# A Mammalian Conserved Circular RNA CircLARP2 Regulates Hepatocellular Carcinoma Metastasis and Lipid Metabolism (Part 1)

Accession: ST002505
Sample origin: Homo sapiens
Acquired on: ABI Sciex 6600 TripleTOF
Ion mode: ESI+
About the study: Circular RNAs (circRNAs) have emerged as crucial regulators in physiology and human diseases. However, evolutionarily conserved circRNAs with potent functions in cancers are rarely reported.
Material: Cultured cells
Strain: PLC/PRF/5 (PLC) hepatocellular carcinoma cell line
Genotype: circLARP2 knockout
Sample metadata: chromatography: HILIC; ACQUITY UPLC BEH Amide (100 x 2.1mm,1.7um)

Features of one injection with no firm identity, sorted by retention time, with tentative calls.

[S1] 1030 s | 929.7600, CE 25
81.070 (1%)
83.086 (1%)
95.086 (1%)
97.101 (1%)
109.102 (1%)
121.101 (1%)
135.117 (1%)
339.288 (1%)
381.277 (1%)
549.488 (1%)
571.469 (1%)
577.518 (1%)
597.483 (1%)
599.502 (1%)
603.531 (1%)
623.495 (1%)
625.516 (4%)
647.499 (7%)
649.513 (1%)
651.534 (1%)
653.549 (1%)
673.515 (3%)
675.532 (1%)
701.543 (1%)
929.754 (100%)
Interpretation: By mass alone: 135.117 C10H15+, 121.101 C9H13+, 109.102 C8H13+, 97.101 C7H13+, 95.086 C7H11+, 81.070 C6H9+.

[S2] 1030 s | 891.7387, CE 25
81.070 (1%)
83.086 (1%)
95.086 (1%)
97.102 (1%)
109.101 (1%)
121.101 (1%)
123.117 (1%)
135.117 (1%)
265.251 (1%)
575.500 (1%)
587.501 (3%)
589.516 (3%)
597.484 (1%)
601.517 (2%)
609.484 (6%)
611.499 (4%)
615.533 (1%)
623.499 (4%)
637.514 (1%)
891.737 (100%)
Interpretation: Ion C56H100NaO6+, likely [M+Na]+ of C56H100O6; structure open. Likely class: Glycerolipids. (p = 0.83).
Fragment ions: 81.070 = C6H9+ | 83.086 = C6H11+ | 95.086 = C7H11+ | 97.102 = C7H13+ | 109.101 = C8H13+ | 121.101 = C9H13+ | 123.117 = C9H15+ | 135.117 = C10H15+ | 575.500 = C35H68NaO4+ | 587.501 = C36H68NaO4+ | 589.516 = C36H70NaO4+ | 597.484 = C37H66NaO4+ | 601.517 = C37H70NaO4+ | 609.484 = C38H66NaO4+ | 611.499 = C38H68NaO4+ | 891.737 = C56H100NaO6+ (precursor)

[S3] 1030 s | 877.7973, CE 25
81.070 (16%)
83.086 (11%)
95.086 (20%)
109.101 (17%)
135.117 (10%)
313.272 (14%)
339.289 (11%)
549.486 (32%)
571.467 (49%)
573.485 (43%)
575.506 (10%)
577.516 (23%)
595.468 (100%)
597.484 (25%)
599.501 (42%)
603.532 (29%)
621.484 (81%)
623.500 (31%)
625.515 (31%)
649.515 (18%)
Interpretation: Best ion formula, uncertain: C54H105N2O6+. Another ion of the same compound would help confirm this. (p = 0.72) The spectrum may be mixed.
Fragment ions: 81.070 = C6H9+ | 83.086 = C6H11+ | 95.086 = C7H11+ | 109.101 = C8H13+ | 135.117 = C10H15+ | 339.289 = C21H39O3+ | 549.486 = C35H65O4+ | 571.467 = C32H63N2O6+ | 573.485 = C32H65N2O6+ | 577.516 = C32H69N2O6+ | 595.468 = C34H63N2O6+ | 597.484 = C34H65N2O6+ | 599.501 = C34H67N2O6+ | 603.532 = C34H71N2O6+ | 623.500 = C36H67N2O6+ | 625.515 = C36H69N2O6+

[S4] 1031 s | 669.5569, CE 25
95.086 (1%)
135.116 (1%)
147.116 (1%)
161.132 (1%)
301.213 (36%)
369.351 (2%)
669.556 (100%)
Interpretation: A weak lead: CE 18:3, C45H74O2, [M+Na]+. (p = 0.55).
Fragment ions: 301.213 = C18H30NaO2+ | 369.351 = C27H45+ | 669.556 = C45H74NaO2+ (precursor)

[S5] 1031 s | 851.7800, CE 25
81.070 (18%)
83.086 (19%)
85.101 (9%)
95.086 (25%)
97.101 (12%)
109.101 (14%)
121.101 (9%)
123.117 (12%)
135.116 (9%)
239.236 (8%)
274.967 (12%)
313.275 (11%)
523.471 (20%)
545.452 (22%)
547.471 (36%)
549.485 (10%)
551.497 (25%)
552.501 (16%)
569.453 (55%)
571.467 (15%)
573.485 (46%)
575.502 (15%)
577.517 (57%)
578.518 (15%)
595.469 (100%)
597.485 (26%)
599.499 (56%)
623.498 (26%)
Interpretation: Composition C52H103N2O6+; not identified further. Another ion of the same compound would help confirm this. (p = 0.96) The spectrum may be mixed.
Fragment ions: 81.070 = C6H9+ | 83.086 = C6H11+ | 85.101 = C6H13+ | 95.086 = C7H11+ | 97.101 = C7H13+ | 109.101 = C8H13+ | 121.101 = C9H13+ | 123.117 = C9H15+ | 135.116 = C10H15+ | 239.236 = C16H31O+ | 523.471 = C33H63O4+ | 545.452 = C30H61N2O6+ | 549.485 = C30H65N2O6+ | 552.501 = C34H66NO4+ | 569.453 = C32H61N2O6+ | 571.467 = C32H63N2O6+ | 573.485 = C32H65N2O6+ | 597.485 = C34H65N2O6+ | 599.499 = C34H67N2O6+

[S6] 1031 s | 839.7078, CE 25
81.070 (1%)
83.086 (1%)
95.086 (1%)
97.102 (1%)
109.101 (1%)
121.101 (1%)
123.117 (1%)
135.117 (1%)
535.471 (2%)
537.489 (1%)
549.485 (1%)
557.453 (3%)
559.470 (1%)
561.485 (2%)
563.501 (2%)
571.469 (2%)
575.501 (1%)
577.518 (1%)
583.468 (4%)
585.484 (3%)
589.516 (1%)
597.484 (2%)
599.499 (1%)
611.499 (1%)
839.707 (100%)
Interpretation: Composition C52H96NaO6+; not identified further. Likely class: Glycerolipids. (p = 0.97).
Fragment ions: 81.070 = C6H9+ | 83.086 = C6H11+ | 95.086 = C7H11+ | 97.102 = C7H13+ | 109.101 = C8H13+ | 121.101 = C9H13+ | 123.117 = C9H15+ | 135.117 = C10H15+ | 537.489 = C34H65O4+ | 549.485 = C33H66NaO4+ | 557.453 = C34H62NaO4+ | 559.470 = C34H64NaO4+ | 561.485 = C34H66NaO4+ | 563.501 = C34H68NaO4+ | 571.469 = C35H64NaO4+ | 575.501 = C35H68NaO4+ | 585.484 = C36H66NaO4+ | 589.516 = C36H70NaO4+ | 597.484 = C37H66NaO4+ | 839.707 = C52H96NaO6+ (precursor)

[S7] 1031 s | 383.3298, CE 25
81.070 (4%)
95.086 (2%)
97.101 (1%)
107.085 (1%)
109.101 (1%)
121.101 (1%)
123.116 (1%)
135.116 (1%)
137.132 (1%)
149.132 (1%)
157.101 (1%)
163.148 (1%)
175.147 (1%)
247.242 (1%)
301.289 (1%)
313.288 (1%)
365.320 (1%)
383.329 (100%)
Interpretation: Ion C27H43O+, likely [M+H]+ of C27H42O; structure open. Likely class: Steroids and steroid derivatives. (p = 0.78).
Fragment ions: 81.070 = C6H9+ | 95.086 = C7H11+ | 97.101 = C7H13+ | 107.085 = C8H11+ | 109.101 = C8H13+ | 121.101 = C9H13+ | 123.116 = C9H15+ | 135.116 = C10H15+ | 137.132 = C10H17+ | 149.132 = C11H17+ | 157.101 = C12H13+ | 163.148 = C12H19+ | 175.147 = C13H19+ | 247.242 = C18H31+ | 301.289 = C22H37+ loss of C5H6O | 365.320 = C27H41+ loss of H2O | 383.329 = C27H43O+ (precursor)
Candidates, with the chance of each: 3,5-cholestadien-7-one, CC(C)CCCC(C)C1CCC2C3C(=O)C=C4C=CCCC4(C)C3CCC12C as [M+H]+, p=0.32 | CC(C)CCCC(C)C1CCC2C3=CC=C4CC(=O)CCC4(C)C3CCC21C as [M+H]+, p=0.13 | 7-Oxocholesterol, CC(C)CCCC(C)C1CCC2C3C(=O)C=C4CC(O)CCC4(C)C3CCC12C as [M+H-H2O]+, p=0.04 | CC(C)CCCC(C)C1CCC2C3C(C=O)=C4C=CCCC4(C)C3CCC12C as [M+H]+, p=0.04 | not listed, p=0.47

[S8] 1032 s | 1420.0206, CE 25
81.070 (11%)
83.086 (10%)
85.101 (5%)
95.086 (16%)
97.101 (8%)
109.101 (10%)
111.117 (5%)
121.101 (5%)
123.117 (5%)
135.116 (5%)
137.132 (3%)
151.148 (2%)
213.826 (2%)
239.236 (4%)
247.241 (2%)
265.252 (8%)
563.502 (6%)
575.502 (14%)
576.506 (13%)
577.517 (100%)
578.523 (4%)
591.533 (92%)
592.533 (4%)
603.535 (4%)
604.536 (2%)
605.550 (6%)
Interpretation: By mass alone: 123.117 C9H15+, 109.101 C8H13+, 97.101 C7H13+, 95.086 C7H11+, 83.086 C6H11+, 81.070 C6H9+.

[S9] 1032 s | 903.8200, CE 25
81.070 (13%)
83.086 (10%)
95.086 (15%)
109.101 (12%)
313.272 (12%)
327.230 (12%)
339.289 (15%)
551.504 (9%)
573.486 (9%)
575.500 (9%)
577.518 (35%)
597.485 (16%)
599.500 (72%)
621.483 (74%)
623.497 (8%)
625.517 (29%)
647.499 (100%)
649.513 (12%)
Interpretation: Composition C57H108NO6+; not identified further. The selected precursor is its M+1 isotope peak. The spectrum may be mixed.

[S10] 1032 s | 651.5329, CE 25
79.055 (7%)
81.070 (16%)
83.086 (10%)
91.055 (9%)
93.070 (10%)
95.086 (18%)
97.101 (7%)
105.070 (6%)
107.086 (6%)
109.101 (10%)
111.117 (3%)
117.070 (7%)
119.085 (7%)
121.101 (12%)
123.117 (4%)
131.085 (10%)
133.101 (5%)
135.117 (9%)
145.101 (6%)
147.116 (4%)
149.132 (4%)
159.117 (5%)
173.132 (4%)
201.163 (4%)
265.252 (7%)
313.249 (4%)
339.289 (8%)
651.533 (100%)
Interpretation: Ion C43H71O4+, likely [M+H-H2O]+ of C43H72O5; structure open. Likely class: Glycerolipids. (p = 0.89).
Fragment ions: 79.055 = C6H7+ | 81.070 = C6H9+ | 83.086 = C6H11+ | 91.055 = C7H7+ | 93.070 = C7H9+ | 95.086 = C7H11+ | 97.101 = C7H13+ | 105.070 = C8H9+ | 107.086 = C8H11+ | 109.101 = C8H13+ | 111.117 = C8H15+ | 117.070 = C9H9+ | 119.085 = C9H11+ | 121.101 = C9H13+ | 123.117 = C9H15+ | 131.085 = C10H11+ | 133.101 = C10H13+ | 135.117 = C10H15+ | 145.101 = C11H13+ | 147.116 = C11H15+ | 149.132 = C11H17+ | 159.117 = C12H15+ | 173.132 = C13H17+ | 201.163 = C15H21+ | 339.289 = C21H39O3+ | 651.533 = C43H71O4+ (precursor)

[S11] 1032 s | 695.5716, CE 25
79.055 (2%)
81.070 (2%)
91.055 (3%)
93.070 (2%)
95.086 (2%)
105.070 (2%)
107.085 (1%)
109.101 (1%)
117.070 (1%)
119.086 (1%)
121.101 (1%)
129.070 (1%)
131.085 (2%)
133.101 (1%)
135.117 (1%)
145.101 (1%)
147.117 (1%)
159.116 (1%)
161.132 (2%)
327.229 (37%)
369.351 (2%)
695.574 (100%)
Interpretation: Likely the lipid CE 20:4 (C47H76O2, [M+Na]+). (p = 0.77).
Fragment ions: 79.055 = C6H7+ | 81.070 = C6H9+ | 91.055 = C7H7+ | 93.070 = C7H9+ | 95.086 = C7H11+ | 105.070 = C8H9+ | 131.085 = C10H11+ | 161.132 = C12H17+ | 327.229 = C20H32NaO2+ | 695.574 = C47H76NaO2+ (precursor)

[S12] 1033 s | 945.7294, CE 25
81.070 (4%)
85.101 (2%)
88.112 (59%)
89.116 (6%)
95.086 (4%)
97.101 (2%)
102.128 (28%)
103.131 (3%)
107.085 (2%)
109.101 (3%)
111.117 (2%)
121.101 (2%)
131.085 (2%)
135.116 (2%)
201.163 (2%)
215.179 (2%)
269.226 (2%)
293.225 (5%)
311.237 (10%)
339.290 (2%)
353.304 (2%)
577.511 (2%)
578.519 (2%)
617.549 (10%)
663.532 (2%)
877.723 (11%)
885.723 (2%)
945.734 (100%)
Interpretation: Composition C59H102KO6+; not identified further. Another ion of the same compound would help confirm this.

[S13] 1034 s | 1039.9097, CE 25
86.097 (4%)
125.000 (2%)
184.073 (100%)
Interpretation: Best ion formula, uncertain: C62H124N2O7P+. (p = 0.61).
Fragment ions: 184.073 = C5H15NO4P+

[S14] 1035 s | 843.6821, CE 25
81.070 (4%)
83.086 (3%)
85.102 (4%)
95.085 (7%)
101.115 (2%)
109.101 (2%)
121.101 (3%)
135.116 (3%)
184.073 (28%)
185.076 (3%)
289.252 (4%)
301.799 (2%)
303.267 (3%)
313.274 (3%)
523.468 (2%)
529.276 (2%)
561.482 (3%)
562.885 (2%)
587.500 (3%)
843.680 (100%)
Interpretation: By mass alone: 135.116 C10H15+, 121.101 C9H13+, 109.101 C8H13+, 95.085 C7H11+, 85.102 C6H13+, 83.086 C6H11+, 81.070 C6H9+.

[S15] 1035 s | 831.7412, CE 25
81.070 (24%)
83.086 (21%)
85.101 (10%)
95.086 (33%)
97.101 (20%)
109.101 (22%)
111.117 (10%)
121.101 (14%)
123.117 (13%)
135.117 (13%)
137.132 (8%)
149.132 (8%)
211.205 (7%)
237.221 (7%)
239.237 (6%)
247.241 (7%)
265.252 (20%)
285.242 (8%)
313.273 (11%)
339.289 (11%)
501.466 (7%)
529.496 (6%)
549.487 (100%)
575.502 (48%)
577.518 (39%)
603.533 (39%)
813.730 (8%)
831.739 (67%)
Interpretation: By mass alone: 149.132 C11H17+, 137.132 C10H17+, 135.117 C10H15+, 123.117 C9H15+, 121.101 C9H13+, 111.117 C8H15+, 109.101 C8H13+, 97.101 C7H13+, 95.086 C7H11+, 85.101 C6H13+, 83.086 C6H11+, 81.070 C6H9+.

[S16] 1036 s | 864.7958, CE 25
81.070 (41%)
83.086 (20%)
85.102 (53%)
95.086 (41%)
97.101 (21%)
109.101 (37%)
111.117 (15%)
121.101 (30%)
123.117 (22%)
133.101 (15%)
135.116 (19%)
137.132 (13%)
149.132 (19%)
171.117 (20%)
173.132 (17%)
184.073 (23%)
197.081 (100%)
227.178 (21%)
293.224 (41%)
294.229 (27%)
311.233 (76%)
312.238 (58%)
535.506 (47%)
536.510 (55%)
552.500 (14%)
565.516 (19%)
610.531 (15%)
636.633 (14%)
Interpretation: Best ion formula, uncertain: C54H106NO6+.
Fragment ions: 81.070 = C6H9+ | 83.086 = C6H11+ | 85.102 = C6H13+ | 95.086 = C7H11+ | 97.101 = C7H13+ | 109.101 = C8H13+ | 111.117 = C8H15+ | 121.101 = C9H13+ | 123.117 = C9H15+ | 133.101 = C10H13+ | 135.116 = C10H15+ | 137.132 = C10H17+ | 149.132 = C11H17+ | 171.117 = C13H15+ | 173.132 = C13H17+ | 184.073 = C9H12O4+• | 197.081 = C10H13O4+ | 552.500 = C34H66NO4+

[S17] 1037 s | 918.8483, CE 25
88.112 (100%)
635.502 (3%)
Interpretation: Best ion formula, uncertain: C58H112NO6+. (p = 0.75)

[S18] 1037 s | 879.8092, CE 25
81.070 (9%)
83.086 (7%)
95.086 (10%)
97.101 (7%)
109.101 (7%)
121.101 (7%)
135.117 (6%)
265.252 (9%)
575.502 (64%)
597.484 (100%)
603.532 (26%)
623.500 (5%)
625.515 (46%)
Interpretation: By mass alone: 135.117 C10H15+, 121.101 C9H13+, 109.101 C8H13+, 97.101 C7H13+, 95.086 C7H11+, 83.086 C6H11+, 81.070 C6H9+. The spectrum may be mixed.

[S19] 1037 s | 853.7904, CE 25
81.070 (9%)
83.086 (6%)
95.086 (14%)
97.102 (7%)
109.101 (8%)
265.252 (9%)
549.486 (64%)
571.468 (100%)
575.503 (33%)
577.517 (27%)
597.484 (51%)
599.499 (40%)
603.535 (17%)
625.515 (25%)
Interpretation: By mass alone: 109.101 C8H13+, 97.102 C7H13+, 95.086 C7H11+, 83.086 C6H11+, 81.070 C6H9+. The spectrum may be mixed.
